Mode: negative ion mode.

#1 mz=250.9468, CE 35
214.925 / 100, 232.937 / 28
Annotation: Likely inorganic or metal-containing ion. It comes off at 13.5 min.

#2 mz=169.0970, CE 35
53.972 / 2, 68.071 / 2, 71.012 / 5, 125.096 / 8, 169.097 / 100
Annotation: The ion is C8H13N2O2-. A better scan would help confirm this. It comes off at 13.6 min.

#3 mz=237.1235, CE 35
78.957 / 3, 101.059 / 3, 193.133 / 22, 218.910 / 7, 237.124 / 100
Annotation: Best ion formula, uncertain: C12H17N2O3-. A better scan would help confirm this. It comes off at 13.6 min.

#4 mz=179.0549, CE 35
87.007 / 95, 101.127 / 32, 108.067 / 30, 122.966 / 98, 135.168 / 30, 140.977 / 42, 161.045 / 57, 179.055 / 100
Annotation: Best ion formula, uncertain: C6H11O6-. Much of the strong signal is not assigned to this ion. The spectrum may be mixed. It comes off at 13.7 min.

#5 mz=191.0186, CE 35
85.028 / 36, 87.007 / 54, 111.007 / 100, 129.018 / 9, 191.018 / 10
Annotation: The ion is C6H7O7-. A better scan would help confirm this. It comes off at 13.7 min.

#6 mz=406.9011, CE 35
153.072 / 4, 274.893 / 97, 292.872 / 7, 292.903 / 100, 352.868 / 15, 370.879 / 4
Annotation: Likely inorganic or metal-containing ion. It comes off at 13.7 min.

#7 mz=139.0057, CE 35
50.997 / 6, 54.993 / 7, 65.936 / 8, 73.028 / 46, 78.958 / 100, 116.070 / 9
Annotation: Likely inorganic or metal-containing ion. A better scan would help confirm this. It comes off at 13.8 min.

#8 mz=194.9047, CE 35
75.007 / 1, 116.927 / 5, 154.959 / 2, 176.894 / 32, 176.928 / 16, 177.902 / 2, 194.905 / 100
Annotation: Likely inorganic or metal-containing ion. It comes off at 13.9 min.

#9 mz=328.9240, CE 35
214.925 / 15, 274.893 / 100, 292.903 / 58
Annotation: Likely inorganic or metal-containing ion. It comes off at 13.9 min.

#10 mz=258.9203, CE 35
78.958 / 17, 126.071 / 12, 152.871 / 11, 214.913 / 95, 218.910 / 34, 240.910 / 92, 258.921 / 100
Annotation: Likely inorganic or metal-containing ion. It comes off at 13.9 min.

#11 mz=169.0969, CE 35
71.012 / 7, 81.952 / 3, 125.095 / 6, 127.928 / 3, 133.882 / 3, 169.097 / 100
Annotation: Best ion formula, uncertain: C8H13N2O2-. This spectrum alone may not be enough to confirm it. It comes off at 14.0 min.

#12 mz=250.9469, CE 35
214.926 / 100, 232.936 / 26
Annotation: Likely inorganic or metal-containing ion. It comes off at 14.1 min.

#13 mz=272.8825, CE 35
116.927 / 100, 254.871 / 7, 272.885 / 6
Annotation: Likely inorganic or metal-containing ion. A better scan would help confirm this. It comes off at 14.1 min.

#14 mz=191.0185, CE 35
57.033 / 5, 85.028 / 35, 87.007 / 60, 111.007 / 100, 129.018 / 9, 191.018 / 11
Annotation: The ion is C6H7O7-. A better scan would help confirm this. It comes off at 14.1 min.

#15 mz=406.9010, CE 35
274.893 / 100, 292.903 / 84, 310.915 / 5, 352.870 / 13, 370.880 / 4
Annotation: Likely inorganic or metal-containing ion. It comes off at 14.1 min.

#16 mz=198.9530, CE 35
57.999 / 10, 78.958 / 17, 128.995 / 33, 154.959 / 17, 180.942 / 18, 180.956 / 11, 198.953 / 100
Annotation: Likely inorganic or metal-containing ion. The spectrum may be mixed. It comes off at 14.2 min.

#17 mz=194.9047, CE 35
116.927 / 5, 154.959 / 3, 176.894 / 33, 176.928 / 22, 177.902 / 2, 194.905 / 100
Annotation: Likely inorganic or metal-containing ion. It comes off at 14.3 min.

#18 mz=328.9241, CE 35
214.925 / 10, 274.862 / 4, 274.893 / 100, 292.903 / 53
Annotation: Likely inorganic or metal-containing ion. It comes off at 14.3 min.

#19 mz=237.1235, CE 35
150.136 / 2, 193.134 / 16 = C11H17N2O-, 218.909 / 6, 237.124 / 100 = C12H17N2O3- (precursor)
Annotation: Best ion formula, uncertain: C12H17N2O3-. It comes off at 14.4 min.

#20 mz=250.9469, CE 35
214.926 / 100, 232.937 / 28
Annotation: Likely inorganic or metal-containing ion. A better scan would help confirm this. It comes off at 14.5 min.

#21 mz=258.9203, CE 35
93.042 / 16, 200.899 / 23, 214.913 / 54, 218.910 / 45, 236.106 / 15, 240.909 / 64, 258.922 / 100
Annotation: Likely inorganic or metal-containing ion. It comes off at 14.5 min.

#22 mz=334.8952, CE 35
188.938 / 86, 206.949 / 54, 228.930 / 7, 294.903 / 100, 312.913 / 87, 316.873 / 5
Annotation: Likely inorganic or metal-containing ion. It comes off at 14.5 min.

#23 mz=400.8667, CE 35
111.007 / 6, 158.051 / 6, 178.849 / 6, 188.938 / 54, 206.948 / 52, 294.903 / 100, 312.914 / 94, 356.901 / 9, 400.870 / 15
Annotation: Likely inorganic or metal-containing ion. It comes off at 14.5 min.

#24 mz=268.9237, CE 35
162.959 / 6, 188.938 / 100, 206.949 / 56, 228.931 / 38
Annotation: Likely inorganic or metal-containing ion. It comes off at 14.6 min.

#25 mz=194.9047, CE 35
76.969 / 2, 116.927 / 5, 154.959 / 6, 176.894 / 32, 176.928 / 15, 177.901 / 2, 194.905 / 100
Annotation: Likely inorganic or metal-containing ion. It comes off at 14.7 min.

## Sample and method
Organism: Mus musculus
Acquired on: Thermo Q Exactive Orbitrap
Genotype: wild type
Material: placenta
Method: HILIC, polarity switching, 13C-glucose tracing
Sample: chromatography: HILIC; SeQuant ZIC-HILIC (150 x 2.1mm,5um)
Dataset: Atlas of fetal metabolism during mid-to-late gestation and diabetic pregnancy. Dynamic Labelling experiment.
